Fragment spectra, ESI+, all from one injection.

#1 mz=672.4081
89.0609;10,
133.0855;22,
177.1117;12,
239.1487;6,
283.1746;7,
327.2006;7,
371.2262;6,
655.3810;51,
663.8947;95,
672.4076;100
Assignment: Precursor loses NH3 to 655.3810. Small ions: 89.0609 C4H9O2+. Elutes at 0.3 min.

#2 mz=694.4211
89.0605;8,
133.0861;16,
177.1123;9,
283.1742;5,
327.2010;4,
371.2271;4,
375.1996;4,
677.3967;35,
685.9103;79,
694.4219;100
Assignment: Precursor loses NH3 to 677.3967. Small ions: 89.0605 C4H9O2+. Elutes at 0.3 min.

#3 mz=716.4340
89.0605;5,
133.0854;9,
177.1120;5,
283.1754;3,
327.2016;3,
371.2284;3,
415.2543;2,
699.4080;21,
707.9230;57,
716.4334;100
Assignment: Precursor loses NH3 to 699.4080. Small ions: 89.0605 C4H9O2+. Elutes at 0.3 min.

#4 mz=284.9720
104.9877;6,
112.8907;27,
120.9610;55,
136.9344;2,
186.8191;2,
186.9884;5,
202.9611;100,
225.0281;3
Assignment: Reads as inorganic or metal-containing ion. (p = 0.80). Elutes at 0.4 min.

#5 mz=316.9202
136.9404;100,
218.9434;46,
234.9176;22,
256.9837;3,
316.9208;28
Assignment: Probably not a sample metabolite as such: salt cluster ion, C4H9O8PNaK2+. (p = 0.97). Elutes at 0.4 min.

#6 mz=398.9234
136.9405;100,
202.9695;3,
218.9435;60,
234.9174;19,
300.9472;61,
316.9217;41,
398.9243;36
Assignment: Reads as inorganic or metal-containing ion. (p = 0.80). Elutes at 0.4 min.

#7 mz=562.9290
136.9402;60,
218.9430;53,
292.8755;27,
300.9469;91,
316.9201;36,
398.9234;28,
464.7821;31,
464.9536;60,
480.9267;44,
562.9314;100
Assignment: Reads as inorganic or metal-containing ion. (p = 0.80). Elutes at 0.4 min.

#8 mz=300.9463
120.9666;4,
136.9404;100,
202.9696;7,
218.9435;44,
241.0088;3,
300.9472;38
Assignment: Reads as inorganic or metal-containing ion. (p = 0.80). Elutes at 0.4 min.

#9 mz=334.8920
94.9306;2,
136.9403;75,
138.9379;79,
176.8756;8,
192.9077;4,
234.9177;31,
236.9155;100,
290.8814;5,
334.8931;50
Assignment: Reads as inorganic or metal-containing ion. (p = 0.80). Elutes at 0.4 min.

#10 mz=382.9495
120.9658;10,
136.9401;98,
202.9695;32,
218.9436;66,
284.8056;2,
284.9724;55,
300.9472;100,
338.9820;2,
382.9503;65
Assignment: Reads as inorganic or metal-containing ion. (p = 0.80). Elutes at 0.4 min.

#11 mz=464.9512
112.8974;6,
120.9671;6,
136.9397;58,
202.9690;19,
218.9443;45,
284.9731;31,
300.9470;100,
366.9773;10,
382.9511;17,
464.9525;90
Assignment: Reads as inorganic or metal-containing ion. (p = 0.80). Elutes at 0.4 min.

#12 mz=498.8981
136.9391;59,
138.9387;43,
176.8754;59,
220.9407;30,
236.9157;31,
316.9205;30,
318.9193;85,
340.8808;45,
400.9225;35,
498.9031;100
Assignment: Reads as inorganic or metal-containing ion. (p = 0.80). Elutes at 0.4 min.

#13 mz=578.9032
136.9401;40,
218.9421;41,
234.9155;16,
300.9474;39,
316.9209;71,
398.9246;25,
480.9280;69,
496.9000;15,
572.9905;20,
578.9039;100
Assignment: Reads as inorganic or metal-containing ion. (p = 0.80). Elutes at 0.4 min.

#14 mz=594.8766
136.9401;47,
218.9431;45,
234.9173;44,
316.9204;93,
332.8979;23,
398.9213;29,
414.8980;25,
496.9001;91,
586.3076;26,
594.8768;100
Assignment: Reads as inorganic or metal-containing ion. (p = 0.80). Elutes at 0.4 min.

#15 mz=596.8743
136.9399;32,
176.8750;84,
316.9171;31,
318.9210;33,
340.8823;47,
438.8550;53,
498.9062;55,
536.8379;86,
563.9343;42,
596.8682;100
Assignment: Reads as inorganic or metal-containing ion. A better scan would help confirm this. (p = 0.77). Elutes at 0.4 min.

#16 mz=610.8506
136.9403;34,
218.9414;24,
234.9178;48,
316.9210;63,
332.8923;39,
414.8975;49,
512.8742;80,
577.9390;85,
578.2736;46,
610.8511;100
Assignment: Reads as inorganic or metal-containing ion. (p = 0.80). Elutes at 0.4 min.

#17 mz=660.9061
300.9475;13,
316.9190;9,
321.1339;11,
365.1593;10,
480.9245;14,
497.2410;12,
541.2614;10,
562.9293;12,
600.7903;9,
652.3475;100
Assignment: Reads as inorganic or metal-containing ion. (p = 0.80). Elutes at 0.4 min.

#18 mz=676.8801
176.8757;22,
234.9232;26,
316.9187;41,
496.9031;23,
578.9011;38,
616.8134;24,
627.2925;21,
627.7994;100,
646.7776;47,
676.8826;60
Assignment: Reads as inorganic or metal-containing ion. A better scan would help confirm this. (p = 0.76). Elutes at 0.4 min.

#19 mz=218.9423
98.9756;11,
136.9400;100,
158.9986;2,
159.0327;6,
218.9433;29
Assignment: Reads as inorganic or metal-containing ion. (p = 0.80). Elutes at 0.4 min.

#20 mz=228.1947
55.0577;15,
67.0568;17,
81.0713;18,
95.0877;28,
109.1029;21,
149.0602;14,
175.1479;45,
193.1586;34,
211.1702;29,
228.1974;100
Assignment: Likely formula C13H25NO2 ([M+H]+, ion C13H26NO2+). Elutes at 0.5 min.

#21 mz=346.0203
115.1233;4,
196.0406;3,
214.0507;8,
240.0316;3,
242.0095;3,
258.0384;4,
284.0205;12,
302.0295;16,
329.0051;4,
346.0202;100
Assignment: Reads as metal adduct ion. (p = 0.65). Elutes at 0.5 min.

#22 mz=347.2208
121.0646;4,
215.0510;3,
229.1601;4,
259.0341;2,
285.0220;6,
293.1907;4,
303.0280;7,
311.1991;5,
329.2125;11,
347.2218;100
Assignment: Likely formula C21H30O4 ([M+H]+, ion C21H31O4+). Elutes at 0.5 min.

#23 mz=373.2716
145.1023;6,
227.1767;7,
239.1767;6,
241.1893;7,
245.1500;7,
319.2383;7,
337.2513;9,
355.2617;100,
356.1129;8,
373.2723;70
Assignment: The ion is C24H37O3+. A better scan would help confirm this. (p = 0.96). Elutes at 0.5 min.
Peak assignments: 145.1023: C11H13+; 337.2513: C24H33O+ (loss of 2 H2O); 355.2617: C24H35O2+ (loss of H2O); 373.2723: C24H37O3+ precursor

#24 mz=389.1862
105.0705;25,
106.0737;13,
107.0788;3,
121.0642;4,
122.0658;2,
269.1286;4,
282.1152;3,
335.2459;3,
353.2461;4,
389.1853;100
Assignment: Small ions: 105.0705 C8H9+. Candidate ion formulas, none certain: C24H25N2O3+ (score 0.32, explains 49%). Elutes at 0.5 min.

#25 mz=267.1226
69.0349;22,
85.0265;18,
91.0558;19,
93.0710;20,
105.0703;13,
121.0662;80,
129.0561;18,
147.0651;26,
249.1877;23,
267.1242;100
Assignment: Precursor loses C6H10O5 to 105.0703. Small ions: 121.0662 C8H9O+, 105.0703 C8H9+, 93.0710 C7H9+. Elutes at 0.5 min.

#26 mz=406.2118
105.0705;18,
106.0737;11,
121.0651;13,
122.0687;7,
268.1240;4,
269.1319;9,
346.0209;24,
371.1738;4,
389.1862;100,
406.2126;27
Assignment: Precursor loses NH3 to 389.1862. Candidate ion formulas, none certain: C24H28N3O3+ (score 0.79, explains 76%); C22H29N3NaO3+ (score 0.10, explains 76%). Top candidate: [M+H]+ of C24H27N3O3. Under C24H28N3O3+: main product ions: 389.1862 C24H25N2O3+, 269.1319 C21H17+, 121.0651 C8H9O+, 105.0705 C8H9+. Elutes at 0.5 min.

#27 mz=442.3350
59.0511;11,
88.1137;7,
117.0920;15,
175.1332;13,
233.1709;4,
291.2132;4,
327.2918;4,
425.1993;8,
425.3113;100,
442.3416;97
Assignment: [M+NH4]+ of C21H44O8; probably PPG (7), CC(O)COC(C)COC(C)COC(C)COC(C)COC(C)COC(C)CO or a near isomer. Likely class: Organooxygen compounds. (p = 0.76). Elutes at 0.5 min.
Chance of each structure for C21H44O8 [M+NH4]+: PPG (7), CC(O)COC(C)COC(C)COC(C)COC(C)COC(C)COC(C)CO 40%; CC(O)COCC(C)OCC(C)OCC(C)OCC(C)OCC(C)OCC(C)O 7%; OCCCOCCCOCCCOCCCOCCCOCCCOCCCO 6%; other 47%
Peak assignments: 117.0920: C6H13O2+; 175.1332: C9H19O3+; 327.2918: C20H39O3+; 425.3113: C21H45O8+ (loss of NH3); 442.3416: C21H48NO8+ precursor

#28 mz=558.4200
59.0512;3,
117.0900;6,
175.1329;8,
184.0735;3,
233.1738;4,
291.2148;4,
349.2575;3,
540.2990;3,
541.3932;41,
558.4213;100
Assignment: [M+NH4]+ of C27H56O10; best candidate, uncertain: PPG (9), CC(O)COC(C)COC(C)COC(C)COC(C)COC(C)COC(C)COC(C)COC(C)CO. (p = 0.66). Elutes at 0.6 min.
Chance of each structure for C27H56O10 [M+NH4]+: PPG (9), CC(O)COC(C)COC(C)COC(C)COC(C)COC(C)COC(C)COC(C)COC(C)CO 66%; other 34%
Peak assignments: 117.0900: C6H13O2+; 175.1329: C9H19O3+; 233.1738: C12H25O4+; 291.2148: C15H31O5+; 541.3932: C27H57O10+ (loss of NH3); 558.4213: C27H60NO10+ precursor

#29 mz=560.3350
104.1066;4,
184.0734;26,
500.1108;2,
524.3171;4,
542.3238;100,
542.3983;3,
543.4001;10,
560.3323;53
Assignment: Precursor loses H2O to 542.3238. Candidate ion formulas, none certain: C28H51NO8P+ (score 0.78, explains 67%); C33H47NNaO5+ (score 0.19, explains 67%). Top candidate: [M+H]+ of C28H50NO8P. Under C28H51NO8P+: assigned ions: 542.3238 C28H49NO7P+, 524.3171 C28H47NO6P+, 184.0734 C5H15NO4P+. Elutes at 0.6 min.

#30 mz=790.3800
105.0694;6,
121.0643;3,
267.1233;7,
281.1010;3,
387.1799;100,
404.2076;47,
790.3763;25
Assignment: [2M+NH4]+ of C22H26O6; best candidate, uncertain: Cc1ccc(C2OC3COC(c4ccc(C)cc4)OC3C(C(O)CO)O2)cc1. Another ion of the same compound would help confirm this. (p = 0.51). Elutes at 0.6 min.
Peak assignments: 105.0694: C8H9+; 267.1233: C14H19O5+; 387.1799: C22H27O6+; 404.2076: C22H30NO6+; 790.3763: C44H56NO12+ precursor

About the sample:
Species: Rattus norvegicus
Study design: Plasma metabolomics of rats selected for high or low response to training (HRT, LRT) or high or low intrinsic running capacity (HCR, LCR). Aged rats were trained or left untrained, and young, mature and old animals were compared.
Method: RP LC-QTOF
Material: plasma
Dataset: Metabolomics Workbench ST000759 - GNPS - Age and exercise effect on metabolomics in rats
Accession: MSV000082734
